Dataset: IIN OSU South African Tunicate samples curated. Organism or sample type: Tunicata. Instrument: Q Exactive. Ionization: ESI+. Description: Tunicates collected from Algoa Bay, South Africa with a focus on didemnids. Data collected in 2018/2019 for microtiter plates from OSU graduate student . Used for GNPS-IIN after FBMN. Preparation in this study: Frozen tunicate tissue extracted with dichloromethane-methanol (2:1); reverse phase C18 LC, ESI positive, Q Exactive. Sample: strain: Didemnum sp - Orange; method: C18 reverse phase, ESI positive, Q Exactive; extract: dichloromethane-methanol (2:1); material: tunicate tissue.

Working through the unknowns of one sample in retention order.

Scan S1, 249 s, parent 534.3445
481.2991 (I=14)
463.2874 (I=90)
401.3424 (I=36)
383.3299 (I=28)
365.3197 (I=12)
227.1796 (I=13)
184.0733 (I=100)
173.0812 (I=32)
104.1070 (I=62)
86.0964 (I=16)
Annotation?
Small ions: 104.1070 C5H14NO+, 86.0964 C5H12N+. Commonly read as 104.1070 (choline), though other structures fit.

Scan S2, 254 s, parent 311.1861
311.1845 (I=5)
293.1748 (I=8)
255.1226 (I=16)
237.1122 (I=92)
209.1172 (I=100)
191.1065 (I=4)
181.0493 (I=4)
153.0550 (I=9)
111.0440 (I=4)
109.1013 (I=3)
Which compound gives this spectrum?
Losses from the precursor: C4H8 to 255.1226. Fragments: 255.1226 C13H19O5+, 237.1122 C13H17O4+, 209.1172 C12H17O3+. C17H27O5+; most likely C17H26O5 as [M+H]+. No structure assigned. Estimated probability 0.83.

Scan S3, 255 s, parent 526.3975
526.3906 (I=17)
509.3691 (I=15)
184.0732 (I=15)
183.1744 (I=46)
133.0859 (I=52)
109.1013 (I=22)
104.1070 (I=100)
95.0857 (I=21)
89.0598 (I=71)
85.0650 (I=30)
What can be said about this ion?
Small ions: 104.1070 C5H14NO+, 89.0598 C4H9O2+, 85.0650 C5H9O+. Commonly read as 104.1070 (choline), 89.0598 (polyethylene glycol unit), though other structures fit.

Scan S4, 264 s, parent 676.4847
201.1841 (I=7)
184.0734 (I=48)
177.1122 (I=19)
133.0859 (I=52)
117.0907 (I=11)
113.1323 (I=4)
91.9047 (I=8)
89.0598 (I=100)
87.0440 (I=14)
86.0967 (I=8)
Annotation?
Small ions: 89.0598 C4H9O2+, 87.0440 C4H7O2+, 86.0967 C5H12N+. Commonly read as 89.0598 (polyethylene glycol unit), though other structures fit.

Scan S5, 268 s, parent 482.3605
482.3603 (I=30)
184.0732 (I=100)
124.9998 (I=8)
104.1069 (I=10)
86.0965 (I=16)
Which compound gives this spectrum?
Fragments: 184.0732 C5H15NO4P+, 124.9998 C2H6O4P+, 104.1069 C5H14NO+, 86.0965 C5H12N+. Likely the lipid LPC O-16:0 (C24H52NO6P, [M+H]+). Estimated probability 0.87.

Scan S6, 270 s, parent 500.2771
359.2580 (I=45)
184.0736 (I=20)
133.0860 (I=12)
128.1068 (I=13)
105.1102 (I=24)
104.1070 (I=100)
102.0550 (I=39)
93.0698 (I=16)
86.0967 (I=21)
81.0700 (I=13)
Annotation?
Losses from the precursor: C2H8NO4P to 359.2580. Main product ions: 359.2580 C23H35O3+, 104.1070 C5H14NO+. Tentative composition C25H43NO7P+. Likely class: Glycerophospholipids. Estimated probability 0.82.

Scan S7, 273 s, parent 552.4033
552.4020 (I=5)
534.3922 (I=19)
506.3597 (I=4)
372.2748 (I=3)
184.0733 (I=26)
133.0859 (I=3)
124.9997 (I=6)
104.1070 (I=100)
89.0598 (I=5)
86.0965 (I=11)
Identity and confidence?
Losses from the precursor: H2O to 534.3922. Peaks explained: 184.0733 C5H15NO4P+, 104.1070 C5H14NO+. C28H59NO7P+; most likely C28H58NO7P as [M+H]+. No structure assigned. Likely class: Glycerophospholipids. Estimated probability 0.95.

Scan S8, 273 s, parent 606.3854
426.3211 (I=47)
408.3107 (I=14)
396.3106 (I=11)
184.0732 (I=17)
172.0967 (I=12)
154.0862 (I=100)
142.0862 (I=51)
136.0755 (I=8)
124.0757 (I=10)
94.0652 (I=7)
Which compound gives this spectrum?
Losses from the precursor: C6H12O6 to 426.3211. Formula candidates: C30H56NO11+, score 0.52. If C30H56NO11+: fragments: 426.3211 C24H44NO5+, 408.3107 C24H42NO4+, 396.3106 C23H42NO4+, 172.0967 C8H14NO3+, 154.0862 C8H12NO2+.

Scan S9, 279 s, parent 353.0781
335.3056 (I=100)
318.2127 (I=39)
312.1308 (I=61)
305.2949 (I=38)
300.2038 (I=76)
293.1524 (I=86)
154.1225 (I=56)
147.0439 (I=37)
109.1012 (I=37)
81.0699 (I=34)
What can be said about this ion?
Small ions: 109.1012 C8H13+, 81.0699 C6H9+.

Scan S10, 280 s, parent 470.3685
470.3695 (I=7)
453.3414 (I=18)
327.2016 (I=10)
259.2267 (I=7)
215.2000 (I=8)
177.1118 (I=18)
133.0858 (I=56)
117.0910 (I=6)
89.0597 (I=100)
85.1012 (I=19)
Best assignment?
Losses from the precursor: NH3 to 453.3414. Fragments: 453.3414 C23H49O8+, 327.2016 C14H31O8+, 215.2000 C13H27O2+, 117.0910 C6H13O2+, 89.0597 C4H9O2+, 85.1012 C6H13+. [M+NH4]+ of C23H48O8; best candidate, uncertain: CCCCCCCCCOCCOCCOCCOCCOCCOCCOCCO. Likely class: Organooxygen compounds. Estimated probability 0.62.
Ranked candidates for C23H48O8 [M+NH4]+: 62% CCCCCCCCCOCCOCCOCCOCCOCCOCCOCCO; 38% none of these

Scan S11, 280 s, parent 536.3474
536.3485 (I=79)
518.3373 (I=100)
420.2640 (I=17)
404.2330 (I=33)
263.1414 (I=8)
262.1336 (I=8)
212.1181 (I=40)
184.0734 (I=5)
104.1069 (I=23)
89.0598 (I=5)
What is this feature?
Losses from the precursor: H2O to 518.3373. Formula candidates: C32H46N3O4+, score 0.75. If right, neutral C32H45N3O4, [M+H]+. If C32H46N3O4+: main product ions: 518.3373 C32H44N3O3+, 420.2640 C26H34N3O2+, 404.2330 C25H30N3O2+, 262.1336 C17H16N3+, 212.1181 C13H14N3+, 104.1069 C5H14NO+.

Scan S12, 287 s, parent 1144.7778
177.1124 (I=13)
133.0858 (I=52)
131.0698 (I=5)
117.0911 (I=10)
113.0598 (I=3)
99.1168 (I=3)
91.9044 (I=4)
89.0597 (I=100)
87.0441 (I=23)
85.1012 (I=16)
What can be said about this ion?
Small ions: 89.0597 C4H9O2+, 87.0441 C4H7O2+, 85.1012 C6H13+. Commonly read as 89.0597 (polyethylene glycol unit), though other structures fit.

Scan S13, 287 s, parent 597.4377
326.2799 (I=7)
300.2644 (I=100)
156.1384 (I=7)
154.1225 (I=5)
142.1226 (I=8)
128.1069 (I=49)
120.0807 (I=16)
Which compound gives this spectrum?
Small ions: 142.1226 C8H16NO+, 128.1069 C7H14NO+, 120.0807 C8H10N+. Commonly read as 120.0807 (phenylalanine immonium), though other structures fit. Formula candidates: C35H57N4O4+, score 0.19.

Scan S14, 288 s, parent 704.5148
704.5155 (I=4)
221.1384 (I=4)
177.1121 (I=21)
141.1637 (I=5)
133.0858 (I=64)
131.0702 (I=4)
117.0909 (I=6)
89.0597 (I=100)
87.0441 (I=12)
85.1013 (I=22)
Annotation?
Fragments: 89.0597 C4H9O2+, 85.1013 C6H13+. Tentatively CCCCCCCCCCOCCOCCOCCOCCOCCOCCOCCOCCOCCOCCOCCOCCO or a related isomer (C34H70O13, [M+NH4]+). Likely class: Organooxygen compounds. Estimated probability 0.54.
Ranked candidates for C34H70O13 [M+NH4]+: 54% CCCCCCCCCCOCCOCCOCCOCCOCCOCCOCCOCCOCCOCCOCCOCCO; 46% none of these

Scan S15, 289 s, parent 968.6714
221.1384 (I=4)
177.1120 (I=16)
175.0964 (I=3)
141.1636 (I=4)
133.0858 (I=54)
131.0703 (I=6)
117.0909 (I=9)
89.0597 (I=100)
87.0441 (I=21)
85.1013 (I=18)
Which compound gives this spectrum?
Fragment formulas: 117.0909 C6H13O2+, 89.0597 C4H9O2+, 87.0441 C4H7O2+, 85.1013 C6H13+. C46H98NO19+; most likely C46H94O19 as [M+NH4]+. No structure assigned. Estimated probability 0.84.
Ranked candidates for C46H94O19 [M+NH4]+: 30% CCCCCCCCCCOCCOCCOCCOCCOCCOCCOCCOCCOCCOCCOCCOCCOCCOCCOCCOCCOCCOCCO; 70% none of these
